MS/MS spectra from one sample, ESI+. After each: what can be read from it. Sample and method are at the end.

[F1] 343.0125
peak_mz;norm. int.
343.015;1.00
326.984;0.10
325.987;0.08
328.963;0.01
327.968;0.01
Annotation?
Likely inorganic or metal-containing ion. Confidence 0.80. Elutes at 21.8 min.

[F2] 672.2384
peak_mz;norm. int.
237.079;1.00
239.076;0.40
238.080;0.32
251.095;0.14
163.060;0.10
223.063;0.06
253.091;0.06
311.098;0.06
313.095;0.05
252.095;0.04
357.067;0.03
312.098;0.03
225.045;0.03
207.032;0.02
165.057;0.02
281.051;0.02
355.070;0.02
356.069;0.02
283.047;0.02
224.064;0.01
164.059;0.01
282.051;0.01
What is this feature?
Candidate ion formulas, none certain: C26H42NO19+ (score 0.09, explains 97%). Elutes at 17.8 min.

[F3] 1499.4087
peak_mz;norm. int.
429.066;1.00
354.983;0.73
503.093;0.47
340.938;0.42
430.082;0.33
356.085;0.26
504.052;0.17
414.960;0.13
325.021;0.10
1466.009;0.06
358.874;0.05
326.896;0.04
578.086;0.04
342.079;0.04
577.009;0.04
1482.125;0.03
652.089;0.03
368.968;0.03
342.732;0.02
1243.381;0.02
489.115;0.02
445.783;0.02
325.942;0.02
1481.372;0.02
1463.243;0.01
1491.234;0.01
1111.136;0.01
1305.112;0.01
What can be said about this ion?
Likely siloxane background ion. A better scan would help confirm this. Confidence 0.93. Elutes at 27.0 min.

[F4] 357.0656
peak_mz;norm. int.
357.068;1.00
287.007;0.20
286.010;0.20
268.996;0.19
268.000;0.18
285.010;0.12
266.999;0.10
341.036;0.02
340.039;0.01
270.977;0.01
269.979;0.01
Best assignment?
Candidate ion formulas, none certain: C14H18N2O5PS+ (score 0.15, explains 94%); C15H18ClN2O4S+ (score 0.08, explains 94%). Elutes at 17.6 min.

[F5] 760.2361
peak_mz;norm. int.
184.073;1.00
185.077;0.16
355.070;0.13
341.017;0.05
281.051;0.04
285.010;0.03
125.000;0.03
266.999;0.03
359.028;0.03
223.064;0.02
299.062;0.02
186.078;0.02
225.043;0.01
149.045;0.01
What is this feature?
Likely siloxane background ion. A better scan would help confirm this. Confidence 0.92. Elutes at 19.3 min.

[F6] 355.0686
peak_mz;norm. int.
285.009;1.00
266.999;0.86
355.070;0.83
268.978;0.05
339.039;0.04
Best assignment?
Likely siloxane background ion. Confidence 0.95. Elutes at 22.3 min.

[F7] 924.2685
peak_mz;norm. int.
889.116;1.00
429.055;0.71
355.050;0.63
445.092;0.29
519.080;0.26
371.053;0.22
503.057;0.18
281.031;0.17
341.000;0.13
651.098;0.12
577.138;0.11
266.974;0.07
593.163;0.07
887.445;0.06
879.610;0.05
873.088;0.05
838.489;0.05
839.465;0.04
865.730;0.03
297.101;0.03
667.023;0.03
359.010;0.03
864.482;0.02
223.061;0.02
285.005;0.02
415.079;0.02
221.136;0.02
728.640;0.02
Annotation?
Likely siloxane background ion. A better scan would help confirm this. Confidence 0.93. Elutes at 18.0 min.

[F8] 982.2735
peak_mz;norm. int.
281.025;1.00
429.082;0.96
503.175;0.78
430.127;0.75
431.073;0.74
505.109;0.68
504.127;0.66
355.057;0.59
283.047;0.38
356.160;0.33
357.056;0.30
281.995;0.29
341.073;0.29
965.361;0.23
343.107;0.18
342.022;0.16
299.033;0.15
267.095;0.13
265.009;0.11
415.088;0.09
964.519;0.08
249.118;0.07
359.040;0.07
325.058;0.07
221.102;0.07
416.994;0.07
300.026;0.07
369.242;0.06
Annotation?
Likely siloxane background ion. A better scan would help confirm this. Confidence 0.93. Elutes at 24.7 min.

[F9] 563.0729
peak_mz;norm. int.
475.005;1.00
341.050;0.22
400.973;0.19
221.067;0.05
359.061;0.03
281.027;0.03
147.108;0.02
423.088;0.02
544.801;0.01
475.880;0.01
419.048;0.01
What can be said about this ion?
Likely siloxane background ion. A better scan would help confirm this. Confidence 0.93. Elutes at 17.1 min.

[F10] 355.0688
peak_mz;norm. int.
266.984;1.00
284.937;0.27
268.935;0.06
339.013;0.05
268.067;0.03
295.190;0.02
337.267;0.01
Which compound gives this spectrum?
Likely siloxane background ion. A better scan would help confirm this. Confidence 0.93. Elutes at 26.9 min.

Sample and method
Mass spectrometer: LTQ Velos ETD
Run type: pooled QC
Method: lipidomics LC-MS/MS positive mode
Dataset: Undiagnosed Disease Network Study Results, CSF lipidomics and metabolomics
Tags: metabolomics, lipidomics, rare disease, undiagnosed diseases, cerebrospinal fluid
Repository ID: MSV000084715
